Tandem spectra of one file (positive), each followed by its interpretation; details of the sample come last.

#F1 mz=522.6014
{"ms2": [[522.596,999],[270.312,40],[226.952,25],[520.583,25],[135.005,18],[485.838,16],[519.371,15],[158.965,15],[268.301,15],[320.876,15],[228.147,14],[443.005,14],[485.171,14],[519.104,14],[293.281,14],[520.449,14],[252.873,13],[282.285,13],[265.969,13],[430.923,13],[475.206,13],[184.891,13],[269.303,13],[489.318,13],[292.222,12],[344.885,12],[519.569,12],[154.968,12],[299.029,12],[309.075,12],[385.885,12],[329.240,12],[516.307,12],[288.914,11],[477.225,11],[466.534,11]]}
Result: Tentative composition C36H76N+. A better scan would help confirm this. RT 61 s.

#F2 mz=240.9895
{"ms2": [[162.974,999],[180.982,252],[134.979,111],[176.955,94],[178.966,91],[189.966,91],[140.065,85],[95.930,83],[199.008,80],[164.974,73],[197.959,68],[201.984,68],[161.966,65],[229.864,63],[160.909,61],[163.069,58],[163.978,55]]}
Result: Likely inorganic or metal-containing ion. RT 62 s.

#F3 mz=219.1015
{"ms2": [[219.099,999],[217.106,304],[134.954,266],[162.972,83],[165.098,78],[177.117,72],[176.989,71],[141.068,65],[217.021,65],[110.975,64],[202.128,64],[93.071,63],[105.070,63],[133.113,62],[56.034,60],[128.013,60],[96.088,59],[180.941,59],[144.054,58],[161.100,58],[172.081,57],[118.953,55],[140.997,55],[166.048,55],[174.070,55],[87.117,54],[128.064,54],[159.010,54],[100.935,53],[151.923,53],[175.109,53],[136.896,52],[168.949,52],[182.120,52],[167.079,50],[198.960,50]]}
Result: Tentative composition C11H16NaO3+. Another ion of the same compound would help confirm this. RT 167 s.

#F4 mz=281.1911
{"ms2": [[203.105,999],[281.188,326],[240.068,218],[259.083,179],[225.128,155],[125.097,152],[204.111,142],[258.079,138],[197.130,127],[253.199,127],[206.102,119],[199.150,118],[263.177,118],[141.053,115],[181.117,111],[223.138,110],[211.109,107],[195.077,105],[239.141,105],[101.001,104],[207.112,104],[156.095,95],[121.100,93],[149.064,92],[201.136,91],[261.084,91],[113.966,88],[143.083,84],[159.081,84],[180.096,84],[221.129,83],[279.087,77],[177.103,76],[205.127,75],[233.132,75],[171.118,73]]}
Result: Tentative composition C20H25O+. This spectrum alone may not be enough to confirm it. Some main peaks are unassigned, so the spectrum may be mixed. RT 193 s.

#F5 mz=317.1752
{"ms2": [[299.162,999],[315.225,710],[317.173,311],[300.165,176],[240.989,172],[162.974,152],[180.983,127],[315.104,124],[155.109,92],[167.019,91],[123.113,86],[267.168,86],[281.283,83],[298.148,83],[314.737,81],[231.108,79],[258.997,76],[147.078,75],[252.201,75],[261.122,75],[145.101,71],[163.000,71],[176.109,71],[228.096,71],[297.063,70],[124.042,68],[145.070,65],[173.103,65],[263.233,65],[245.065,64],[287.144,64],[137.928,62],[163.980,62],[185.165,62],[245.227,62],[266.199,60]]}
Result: Tentative composition C17H26NaO4+. Another ion of the same compound would help confirm this. RT 204 s.

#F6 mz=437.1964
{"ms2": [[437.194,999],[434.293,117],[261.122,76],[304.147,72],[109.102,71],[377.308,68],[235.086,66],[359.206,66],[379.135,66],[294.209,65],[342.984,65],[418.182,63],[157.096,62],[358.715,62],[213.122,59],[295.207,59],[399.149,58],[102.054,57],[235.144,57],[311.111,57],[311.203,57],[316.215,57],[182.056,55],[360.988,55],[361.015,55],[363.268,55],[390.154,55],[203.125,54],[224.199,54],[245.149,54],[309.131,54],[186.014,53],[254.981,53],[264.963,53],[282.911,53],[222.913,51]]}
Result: Tentative composition C24H30NaO6+. Another ion of the same compound would help confirm this. RT 221 s.

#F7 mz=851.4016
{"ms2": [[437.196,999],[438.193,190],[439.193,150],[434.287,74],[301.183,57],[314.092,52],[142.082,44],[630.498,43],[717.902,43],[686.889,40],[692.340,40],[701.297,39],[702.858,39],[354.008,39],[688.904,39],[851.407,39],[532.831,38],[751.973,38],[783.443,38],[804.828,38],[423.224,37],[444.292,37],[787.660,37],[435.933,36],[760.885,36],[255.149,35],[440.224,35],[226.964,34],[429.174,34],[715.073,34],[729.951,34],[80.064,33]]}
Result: Tentative composition C48H60NaO12+. A better scan would help confirm this. RT 224 s.

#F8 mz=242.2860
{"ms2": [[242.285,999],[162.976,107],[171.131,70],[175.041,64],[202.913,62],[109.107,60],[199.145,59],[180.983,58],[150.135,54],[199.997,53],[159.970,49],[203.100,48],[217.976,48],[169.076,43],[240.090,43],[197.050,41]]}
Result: Tentative composition C16H36N+. A better scan would help confirm this. RT 310 s.

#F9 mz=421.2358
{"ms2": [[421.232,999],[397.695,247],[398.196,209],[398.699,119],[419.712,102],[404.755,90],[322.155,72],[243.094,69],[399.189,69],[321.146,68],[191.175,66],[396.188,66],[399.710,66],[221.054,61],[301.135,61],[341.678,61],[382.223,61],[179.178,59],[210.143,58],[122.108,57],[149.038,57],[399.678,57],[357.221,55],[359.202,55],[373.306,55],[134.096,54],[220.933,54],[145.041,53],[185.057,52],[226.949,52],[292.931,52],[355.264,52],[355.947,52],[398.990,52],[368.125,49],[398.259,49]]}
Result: Tentative composition C18H39NaO7P+. A better scan would help confirm this. RT 338 s.

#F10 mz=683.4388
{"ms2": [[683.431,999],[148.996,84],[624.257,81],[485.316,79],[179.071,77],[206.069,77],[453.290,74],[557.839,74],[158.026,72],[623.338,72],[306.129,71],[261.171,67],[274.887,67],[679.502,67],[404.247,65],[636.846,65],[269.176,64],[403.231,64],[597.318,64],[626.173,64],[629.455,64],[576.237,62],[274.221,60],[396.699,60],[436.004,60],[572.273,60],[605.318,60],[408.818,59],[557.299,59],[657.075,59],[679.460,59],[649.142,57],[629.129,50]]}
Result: Tentative composition C35H64NaO11+. Another ion of the same compound would help confirm this. RT 367 s.

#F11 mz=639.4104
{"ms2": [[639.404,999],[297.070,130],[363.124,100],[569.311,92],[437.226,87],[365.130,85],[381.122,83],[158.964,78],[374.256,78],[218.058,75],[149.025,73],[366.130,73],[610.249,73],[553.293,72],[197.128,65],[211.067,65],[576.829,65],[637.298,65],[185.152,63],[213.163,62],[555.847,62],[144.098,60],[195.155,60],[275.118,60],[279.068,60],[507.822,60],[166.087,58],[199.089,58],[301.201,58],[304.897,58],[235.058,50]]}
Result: Tentative composition C33H60NaO10+. Another ion of the same compound would help confirm this. RT 369 s.

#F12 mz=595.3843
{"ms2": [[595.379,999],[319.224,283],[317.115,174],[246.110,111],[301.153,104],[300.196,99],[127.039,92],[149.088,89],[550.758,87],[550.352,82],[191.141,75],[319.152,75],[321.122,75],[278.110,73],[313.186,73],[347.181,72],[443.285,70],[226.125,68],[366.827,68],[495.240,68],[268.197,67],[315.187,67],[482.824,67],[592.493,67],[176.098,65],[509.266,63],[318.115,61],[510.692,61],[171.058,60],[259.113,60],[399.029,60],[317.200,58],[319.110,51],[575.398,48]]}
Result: Tentative composition C31H56NaO9+. Another ion of the same compound would help confirm this. RT 371 s.
Peak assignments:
  595.379 precursor
  509.266 C25H42NaO9+ loss of C6H14
  347.181 C18H28NaO5+
  313.186 C13H29O8+
  127.039 C6H7O3+

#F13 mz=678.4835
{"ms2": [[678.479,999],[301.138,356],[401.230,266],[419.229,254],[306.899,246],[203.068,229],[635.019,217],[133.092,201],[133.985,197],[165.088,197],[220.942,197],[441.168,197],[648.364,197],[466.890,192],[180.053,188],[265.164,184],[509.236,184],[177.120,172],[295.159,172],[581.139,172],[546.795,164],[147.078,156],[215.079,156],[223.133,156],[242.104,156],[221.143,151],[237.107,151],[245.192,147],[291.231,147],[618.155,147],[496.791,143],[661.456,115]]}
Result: Tentative composition C35H68NO11+. A better scan would help confirm this. RT 371 s.

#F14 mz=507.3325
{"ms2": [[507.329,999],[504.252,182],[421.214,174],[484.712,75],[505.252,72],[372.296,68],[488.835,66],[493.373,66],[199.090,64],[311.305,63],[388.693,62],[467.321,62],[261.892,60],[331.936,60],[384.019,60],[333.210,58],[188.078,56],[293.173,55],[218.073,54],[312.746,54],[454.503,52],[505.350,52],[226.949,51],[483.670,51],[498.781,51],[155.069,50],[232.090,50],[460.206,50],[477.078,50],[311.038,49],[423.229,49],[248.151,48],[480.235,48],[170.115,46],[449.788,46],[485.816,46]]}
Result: Tentative composition C29H47O7+. A better scan would help confirm this. RT 378 s.

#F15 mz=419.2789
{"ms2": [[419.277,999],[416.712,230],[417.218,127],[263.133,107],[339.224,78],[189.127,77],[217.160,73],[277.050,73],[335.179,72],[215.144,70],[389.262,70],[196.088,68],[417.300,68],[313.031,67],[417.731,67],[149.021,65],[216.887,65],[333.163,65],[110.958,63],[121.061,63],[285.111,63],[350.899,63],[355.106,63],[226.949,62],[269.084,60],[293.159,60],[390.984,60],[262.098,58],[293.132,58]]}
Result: Tentative composition C23H40NaO5+. Another ion of the same compound would help confirm this. RT 380 s.

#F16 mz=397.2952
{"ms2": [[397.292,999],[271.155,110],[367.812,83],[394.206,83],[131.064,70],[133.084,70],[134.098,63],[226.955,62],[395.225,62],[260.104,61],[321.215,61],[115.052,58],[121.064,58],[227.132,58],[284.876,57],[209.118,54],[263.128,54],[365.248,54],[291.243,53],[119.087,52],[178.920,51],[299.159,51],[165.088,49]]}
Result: Ion formula C23H41O5+; adduct and structure open. A better scan would help confirm this. RT 384 s.

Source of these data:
Source: Cyanobacteria
Instrument: maXis
Study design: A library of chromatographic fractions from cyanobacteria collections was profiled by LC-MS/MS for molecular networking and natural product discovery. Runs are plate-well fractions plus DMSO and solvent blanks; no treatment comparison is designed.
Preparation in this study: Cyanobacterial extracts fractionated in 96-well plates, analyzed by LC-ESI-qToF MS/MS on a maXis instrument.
Method: LC-ESI-qToF MS/MS, maXis
Title: Cyanobacteria
Accession: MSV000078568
